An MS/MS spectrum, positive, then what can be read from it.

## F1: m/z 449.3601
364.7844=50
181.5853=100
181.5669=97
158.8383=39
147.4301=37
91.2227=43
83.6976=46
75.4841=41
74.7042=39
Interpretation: Composition C26H50NaO4+; not identified further. This ion alone may not settle the call. Much of the strong signal is not assigned to this ion. Observed at 59.4 min.

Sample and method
Source: Homo sapiens
Instrument: Orbitrap Eclipse
Study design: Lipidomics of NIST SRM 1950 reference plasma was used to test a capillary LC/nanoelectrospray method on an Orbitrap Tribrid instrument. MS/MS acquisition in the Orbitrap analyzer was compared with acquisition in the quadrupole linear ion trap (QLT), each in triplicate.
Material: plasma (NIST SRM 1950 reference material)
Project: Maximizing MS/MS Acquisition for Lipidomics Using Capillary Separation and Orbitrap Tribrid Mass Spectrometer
